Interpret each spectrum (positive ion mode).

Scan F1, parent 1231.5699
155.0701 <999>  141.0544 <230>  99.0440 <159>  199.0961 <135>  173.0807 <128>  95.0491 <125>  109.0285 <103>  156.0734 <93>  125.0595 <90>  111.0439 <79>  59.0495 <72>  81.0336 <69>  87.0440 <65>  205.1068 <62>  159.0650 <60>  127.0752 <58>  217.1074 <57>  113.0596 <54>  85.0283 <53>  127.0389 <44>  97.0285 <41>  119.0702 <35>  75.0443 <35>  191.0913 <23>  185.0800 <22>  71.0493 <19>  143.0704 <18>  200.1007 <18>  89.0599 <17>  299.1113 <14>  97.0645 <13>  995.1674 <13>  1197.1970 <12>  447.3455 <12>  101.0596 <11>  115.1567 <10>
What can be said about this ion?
Fragments with one fitting formula: 155.0701 C8H11O3+, 113.0596 C6H9O2+, 109.0285 C6H5O2+, 99.0440 C5H7O2+, 95.0491 C6H7O+, 87.0440 C4H7O2+, 85.0283 C4H5O2+, 81.0336 C5H5O+, 59.0495 C3H7O+. Retention time: 333 s.

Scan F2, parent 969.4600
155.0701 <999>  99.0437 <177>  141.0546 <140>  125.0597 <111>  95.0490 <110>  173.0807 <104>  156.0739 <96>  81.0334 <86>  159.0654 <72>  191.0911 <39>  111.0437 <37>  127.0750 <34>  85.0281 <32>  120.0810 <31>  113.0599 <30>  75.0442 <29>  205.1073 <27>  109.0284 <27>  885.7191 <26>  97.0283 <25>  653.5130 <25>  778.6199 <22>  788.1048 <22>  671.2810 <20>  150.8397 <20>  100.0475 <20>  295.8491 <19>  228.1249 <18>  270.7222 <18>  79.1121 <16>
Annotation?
Fragments with one fitting formula: 141.0546 C7H9O3+, 125.0597 C7H9O2+, 81.0334 C5H5O+. Retention time: 342 s.

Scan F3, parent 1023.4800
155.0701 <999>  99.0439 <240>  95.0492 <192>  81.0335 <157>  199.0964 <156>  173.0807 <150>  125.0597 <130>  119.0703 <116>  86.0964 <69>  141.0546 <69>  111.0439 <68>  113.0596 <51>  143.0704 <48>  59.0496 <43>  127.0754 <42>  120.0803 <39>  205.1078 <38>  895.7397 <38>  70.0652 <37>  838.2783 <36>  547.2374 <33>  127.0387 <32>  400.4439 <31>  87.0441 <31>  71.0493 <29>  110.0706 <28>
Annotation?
Fragments with one fitting formula: 155.0701 C8H11O3+, 141.0546 C7H9O3+, 125.0597 C7H9O2+, 119.0703 C5H11O3+, 113.0596 C6H9O2+, 111.0439 C6H7O2+, 99.0439 C5H7O2+, 95.0492 C6H7O+, 86.0964 C5H12N+, 81.0335 C5H5O+. Retention time: 343 s.

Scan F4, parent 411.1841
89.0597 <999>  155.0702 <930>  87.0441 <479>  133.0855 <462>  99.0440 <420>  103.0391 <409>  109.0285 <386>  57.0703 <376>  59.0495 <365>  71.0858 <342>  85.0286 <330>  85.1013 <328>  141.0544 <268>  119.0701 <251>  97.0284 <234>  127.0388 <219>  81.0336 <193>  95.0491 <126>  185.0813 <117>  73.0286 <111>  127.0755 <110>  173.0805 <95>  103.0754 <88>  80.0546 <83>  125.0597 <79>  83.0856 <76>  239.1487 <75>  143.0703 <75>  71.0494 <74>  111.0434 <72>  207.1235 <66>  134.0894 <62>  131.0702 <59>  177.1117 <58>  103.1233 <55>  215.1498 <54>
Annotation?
Tentative composition C17H31O11+. Retention time: 364 s.
Fragment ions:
m/z 57.0703 C4H9+
m/z 59.0495 C3H7O+
m/z 71.0494 C4H7O+
m/z 71.0858 C5H11+
m/z 73.0286 C3H5O2+
m/z 81.0336 C5H5O+
m/z 83.0856 C6H11+
m/z 85.0286 C4H5O2+
m/z 85.1013 C6H13+
m/z 87.0441 C4H7O2+
m/z 89.0597 C4H9O2+
m/z 95.0491 C6H7O+
m/z 97.0284 C5H5O2+
m/z 99.0440 C5H7O2+
m/z 103.0391 C4H7O3+
m/z 103.0754 C5H11O2+
m/z 109.0285 C6H5O2+
m/z 111.0434 C6H7O2+
m/z 119.0701 C5H11O3+
m/z 125.0597 C7H9O2+
m/z 127.0388 C6H7O3+
m/z 127.0755 C7H11O2+
m/z 131.0702 C6H11O3+
m/z 133.0855 C6H13O3+
m/z 141.0544 C7H9O3+
m/z 143.0703 C7H11O3+
m/z 155.0702 C8H11O3+
m/z 173.0805 C8H13O4+
m/z 177.1117 C8H17O4+
m/z 185.0813 C9H13O4+
m/z 207.1235 C9H19O5+
m/z 239.1487 C10H23O6+

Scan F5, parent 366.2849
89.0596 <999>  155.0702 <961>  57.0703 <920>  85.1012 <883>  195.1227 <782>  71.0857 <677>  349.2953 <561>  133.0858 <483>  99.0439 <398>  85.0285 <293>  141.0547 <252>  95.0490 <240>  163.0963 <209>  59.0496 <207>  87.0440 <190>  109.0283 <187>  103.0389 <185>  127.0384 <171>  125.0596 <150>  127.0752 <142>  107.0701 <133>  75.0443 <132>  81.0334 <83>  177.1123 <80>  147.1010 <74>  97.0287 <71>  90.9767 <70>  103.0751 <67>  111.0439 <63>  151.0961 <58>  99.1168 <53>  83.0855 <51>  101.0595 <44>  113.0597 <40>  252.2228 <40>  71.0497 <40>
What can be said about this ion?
Ion C18H40NO6+, likely [M+NH4]+ of C18H36O6; structure open. Retention time: 369 s.
Fragment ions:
m/z 57.0703 C4H9+
m/z 59.0496 C3H7O+
m/z 71.0857 C5H11+
m/z 75.0443 C3H7O2+
m/z 81.0334 C5H5O+
m/z 83.0855 C6H11+
m/z 85.0285 C4H5O2+
m/z 85.1012 C6H13+
m/z 87.0440 C4H7O2+
m/z 89.0596 C4H9O2+
m/z 95.0490 C6H7O+
m/z 97.0287 C5H5O2+
m/z 99.0439 C5H7O2+
m/z 99.1168 C7H15+
m/z 101.0595 C5H9O2+
m/z 103.0389 C4H7O3+
m/z 103.0751 C5H11O2+
m/z 107.0701 C4H11O3+
m/z 109.0283 C6H5O2+
m/z 111.0439 C6H7O2+
m/z 113.0597 C6H9O2+
m/z 125.0596 C7H9O2+
m/z 127.0384 C6H7O3+
m/z 127.0752 C7H11O2+
m/z 133.0858 C6H13O3+
m/z 141.0547 C7H9O3+
m/z 147.1010 C7H15O3+
m/z 151.0961 C6H15O4+
m/z 155.0702 C8H11O3+
m/z 163.0963 C7H15O4+
m/z 177.1123 C8H17O4+
m/z 195.1227 C8H19O5+

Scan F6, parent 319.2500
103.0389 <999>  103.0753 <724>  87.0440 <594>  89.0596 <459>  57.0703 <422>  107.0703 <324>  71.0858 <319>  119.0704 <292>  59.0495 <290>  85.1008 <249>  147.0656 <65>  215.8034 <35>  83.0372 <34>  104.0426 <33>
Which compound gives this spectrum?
Fragments with one fitting formula: 119.0704 C5H11O3+, 107.0703 C4H11O3+, 103.0753 C5H11O2+, 103.0389 C4H7O3+, 89.0596 C4H9O2+, 87.0440 C4H7O2+, 85.1008 C6H13+, 71.0858 C5H11+, 59.0495 C3H7O+, 57.0703 C4H9+. Possible markers: 89.0596 (polyethylene glycol unit). Retention time: 397 s.

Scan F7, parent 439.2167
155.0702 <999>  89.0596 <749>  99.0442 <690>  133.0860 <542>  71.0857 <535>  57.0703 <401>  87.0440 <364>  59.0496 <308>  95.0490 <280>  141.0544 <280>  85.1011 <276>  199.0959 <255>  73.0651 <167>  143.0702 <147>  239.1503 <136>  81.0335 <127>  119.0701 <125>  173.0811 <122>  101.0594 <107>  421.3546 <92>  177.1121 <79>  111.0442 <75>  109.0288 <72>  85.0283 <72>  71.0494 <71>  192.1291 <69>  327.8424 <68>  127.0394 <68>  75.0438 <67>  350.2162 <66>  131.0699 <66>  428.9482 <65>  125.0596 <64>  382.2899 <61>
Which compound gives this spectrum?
Tentative composition C19H35O11+. Retention time: 407 s.
Fragment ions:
m/z 57.0703 C4H9+
m/z 59.0496 C3H7O+
m/z 71.0494 C4H7O+
m/z 71.0857 C5H11+
m/z 73.0651 C4H9O+
m/z 75.0438 C3H7O2+
m/z 81.0335 C5H5O+
m/z 85.0283 C4H5O2+
m/z 85.1011 C6H13+
m/z 87.0440 C4H7O2+
m/z 89.0596 C4H9O2+
m/z 95.0490 C6H7O+
m/z 99.0442 C5H7O2+
m/z 101.0594 C5H9O2+
m/z 109.0288 C6H5O2+
m/z 111.0442 C6H7O2+
m/z 119.0701 C5H11O3+
m/z 125.0596 C7H9O2+
m/z 127.0394 C6H7O3+
m/z 131.0699 C6H11O3+
m/z 133.0860 C6H13O3+
m/z 141.0544 C7H9O3+
m/z 143.0702 C7H11O3+
m/z 155.0702 C8H11O3+
m/z 173.0811 C8H13O4+
m/z 177.1121 C8H17O4+
m/z 199.0959 C10H15O4+

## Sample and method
Organism: Homo sapiens
Acquired on: Q Exactive
Time: 10:00 h
Extract: 80% methanol
Material: saliva
Data set: SEED - Saliva Dataset
